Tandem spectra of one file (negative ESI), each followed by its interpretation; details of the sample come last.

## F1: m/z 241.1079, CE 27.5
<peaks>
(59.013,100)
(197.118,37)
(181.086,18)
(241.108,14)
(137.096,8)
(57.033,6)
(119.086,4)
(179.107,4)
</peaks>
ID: Mass differences fit CO2 to 197.118, C2H4O2 to 181.086.

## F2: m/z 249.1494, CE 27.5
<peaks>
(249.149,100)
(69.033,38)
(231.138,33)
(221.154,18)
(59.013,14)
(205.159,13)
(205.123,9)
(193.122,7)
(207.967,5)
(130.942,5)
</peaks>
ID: Mass differences fit H2O to 231.138, CO to 221.154, CO2 to 205.159.

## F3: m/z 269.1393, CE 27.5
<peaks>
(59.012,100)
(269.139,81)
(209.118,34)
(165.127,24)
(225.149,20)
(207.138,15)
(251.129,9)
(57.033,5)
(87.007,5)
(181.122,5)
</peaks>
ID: Mass differences fit CO2 to 225.149, C2H4O2 to 209.118.

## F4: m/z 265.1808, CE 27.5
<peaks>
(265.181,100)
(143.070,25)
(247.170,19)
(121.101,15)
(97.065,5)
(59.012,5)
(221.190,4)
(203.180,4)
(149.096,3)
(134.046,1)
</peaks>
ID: Mass differences fit H2O to 247.170, CO2 to 221.190.

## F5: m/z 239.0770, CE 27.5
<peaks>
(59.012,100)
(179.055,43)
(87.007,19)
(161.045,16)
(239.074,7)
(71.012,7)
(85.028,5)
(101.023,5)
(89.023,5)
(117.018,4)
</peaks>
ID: Best ion formula, uncertain: C8H15O8-. The call may need more than this one scan.

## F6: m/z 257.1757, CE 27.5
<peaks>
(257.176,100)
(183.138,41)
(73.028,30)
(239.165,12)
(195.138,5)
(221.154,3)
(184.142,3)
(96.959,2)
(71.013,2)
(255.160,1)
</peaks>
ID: Composition C14H25O4-; not identified further.

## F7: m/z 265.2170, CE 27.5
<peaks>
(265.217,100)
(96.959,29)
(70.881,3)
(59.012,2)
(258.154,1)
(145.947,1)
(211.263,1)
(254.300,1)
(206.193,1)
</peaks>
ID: Best ion formula, uncertain: C17H29O2-.

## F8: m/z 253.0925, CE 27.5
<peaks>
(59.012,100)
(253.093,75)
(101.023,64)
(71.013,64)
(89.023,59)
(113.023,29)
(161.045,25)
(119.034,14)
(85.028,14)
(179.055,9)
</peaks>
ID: Best ion formula, uncertain: C9H17O8-. The call may need more than this one scan.

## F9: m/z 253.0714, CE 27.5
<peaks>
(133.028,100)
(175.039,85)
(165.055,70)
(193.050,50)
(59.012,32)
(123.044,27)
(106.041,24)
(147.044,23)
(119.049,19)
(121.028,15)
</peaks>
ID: Best ion formula, uncertain: C12H13O6-.

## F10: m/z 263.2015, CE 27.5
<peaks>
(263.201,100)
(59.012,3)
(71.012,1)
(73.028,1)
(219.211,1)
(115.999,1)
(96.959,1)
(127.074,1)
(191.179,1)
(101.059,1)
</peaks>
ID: Likely formula C17H28O2 ([M-H]-, ion C17H27O2-).

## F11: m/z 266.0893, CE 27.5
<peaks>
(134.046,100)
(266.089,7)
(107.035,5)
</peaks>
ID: [M-H]- of C10H13N5O4, probably Adenosine, Nc1ncnc2c1ncn2C1OC(CO)C(O)C1O.
Peaks:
- m/z 107.035 C3H7O4-
- m/z 134.046 C4H8NO4-
- m/z 266.089 precursor
Candidates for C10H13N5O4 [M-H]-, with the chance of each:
- Adenosine, Nc1ncnc2c1ncn2C1OC(CO)C(O)C1O, p=78%
- none of these, p=22%

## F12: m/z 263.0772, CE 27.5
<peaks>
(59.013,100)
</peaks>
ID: Likely formula C10H16O8 ([M-H]-, ion C10H15O8-).

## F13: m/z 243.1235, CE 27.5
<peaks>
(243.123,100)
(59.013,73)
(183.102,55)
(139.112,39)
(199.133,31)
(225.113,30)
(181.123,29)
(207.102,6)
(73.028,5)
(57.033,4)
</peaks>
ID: Mass differences fit H2O to 225.113, CO2 to 199.133, C2H4O2 to 183.102.

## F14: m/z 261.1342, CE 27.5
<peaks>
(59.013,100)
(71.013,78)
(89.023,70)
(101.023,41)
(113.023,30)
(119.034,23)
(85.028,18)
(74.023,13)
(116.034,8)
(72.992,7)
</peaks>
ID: Best ion formula, uncertain: C12H21O6-. The call may need more than this one scan.

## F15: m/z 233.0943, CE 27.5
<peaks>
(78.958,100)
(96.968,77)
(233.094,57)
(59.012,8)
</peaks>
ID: Likely formula C10H19O4P ([M-H]-, ion C10H18O4P-).

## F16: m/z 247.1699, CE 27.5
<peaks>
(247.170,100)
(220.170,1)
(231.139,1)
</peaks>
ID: Composition C16H23O2-; not identified further.

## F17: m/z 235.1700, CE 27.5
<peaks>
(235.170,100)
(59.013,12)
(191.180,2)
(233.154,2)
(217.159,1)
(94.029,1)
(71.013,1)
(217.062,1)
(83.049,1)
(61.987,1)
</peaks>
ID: Mass differences fit H2O to 217.159, CO2 to 191.180.

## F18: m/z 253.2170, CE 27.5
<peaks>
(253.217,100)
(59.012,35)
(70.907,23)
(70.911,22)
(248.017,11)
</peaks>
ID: Likely formula C16H30O2 ([M-H]-, ion C16H29O2-).

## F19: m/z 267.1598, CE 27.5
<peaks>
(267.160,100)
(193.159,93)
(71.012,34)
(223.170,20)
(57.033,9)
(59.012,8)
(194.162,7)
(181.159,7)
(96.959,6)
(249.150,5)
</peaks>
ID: Likely formula C15H24O4 ([M-H]-, ion C15H23O4-).

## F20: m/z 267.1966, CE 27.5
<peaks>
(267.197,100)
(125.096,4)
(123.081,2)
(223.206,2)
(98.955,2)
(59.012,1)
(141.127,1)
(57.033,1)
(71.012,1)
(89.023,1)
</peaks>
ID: Composition C16H27O3-; not identified further.

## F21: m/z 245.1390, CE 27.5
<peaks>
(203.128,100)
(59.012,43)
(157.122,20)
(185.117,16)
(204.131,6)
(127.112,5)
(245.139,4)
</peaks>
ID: Mass differences fit C2H2O to 203.128, C2H4O2 to 185.117.

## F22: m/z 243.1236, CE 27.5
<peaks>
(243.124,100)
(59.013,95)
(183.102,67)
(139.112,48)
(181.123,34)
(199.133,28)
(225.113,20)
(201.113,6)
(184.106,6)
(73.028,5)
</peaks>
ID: Mass differences fit H2O to 225.113, CO2 to 199.133, C2H4O2 to 183.102.

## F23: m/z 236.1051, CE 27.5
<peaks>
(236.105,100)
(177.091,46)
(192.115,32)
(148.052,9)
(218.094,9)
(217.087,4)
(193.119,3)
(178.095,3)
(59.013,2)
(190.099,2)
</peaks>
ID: Mass differences fit H2O to 218.094, CO2 to 192.115.

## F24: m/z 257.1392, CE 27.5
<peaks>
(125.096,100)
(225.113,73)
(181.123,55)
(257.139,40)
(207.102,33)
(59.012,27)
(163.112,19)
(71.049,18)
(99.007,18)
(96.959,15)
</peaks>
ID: Best ion formula, uncertain: C13H21O5-. The call may need more than this one scan.

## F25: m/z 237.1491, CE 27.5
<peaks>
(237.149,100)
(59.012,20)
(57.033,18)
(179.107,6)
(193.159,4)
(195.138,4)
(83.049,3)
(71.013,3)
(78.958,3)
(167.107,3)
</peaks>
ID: Mass differences fit C2H2O to 195.138, CO2 to 193.159.

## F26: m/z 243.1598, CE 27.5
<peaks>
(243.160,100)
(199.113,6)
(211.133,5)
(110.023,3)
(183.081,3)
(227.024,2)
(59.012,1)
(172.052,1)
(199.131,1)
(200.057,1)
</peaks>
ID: Best ion formula, uncertain: C13H23O4-.

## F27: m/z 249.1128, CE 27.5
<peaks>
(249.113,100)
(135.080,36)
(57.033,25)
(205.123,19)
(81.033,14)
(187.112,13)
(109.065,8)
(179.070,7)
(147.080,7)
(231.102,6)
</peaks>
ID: Best ion formula, uncertain: C14H17O4-.

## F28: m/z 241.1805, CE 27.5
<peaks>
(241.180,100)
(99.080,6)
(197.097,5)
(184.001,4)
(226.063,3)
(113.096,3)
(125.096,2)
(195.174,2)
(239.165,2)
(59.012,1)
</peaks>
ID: Best ion formula, uncertain: C14H25O3-.

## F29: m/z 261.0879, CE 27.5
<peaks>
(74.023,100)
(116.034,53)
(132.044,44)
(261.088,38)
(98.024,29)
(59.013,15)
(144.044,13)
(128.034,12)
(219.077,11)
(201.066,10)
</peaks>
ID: Best ion formula, uncertain: C13H13N2O4-. The call may need more than this one scan.

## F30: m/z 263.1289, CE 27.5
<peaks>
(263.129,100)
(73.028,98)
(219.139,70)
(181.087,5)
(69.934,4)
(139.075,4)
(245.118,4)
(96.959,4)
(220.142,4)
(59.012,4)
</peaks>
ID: Composition C15H19O4-; not identified further.

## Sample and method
Species named by the depositors: Taraxacum mongolicum
Mass spectrometer: Q Exactive
Project: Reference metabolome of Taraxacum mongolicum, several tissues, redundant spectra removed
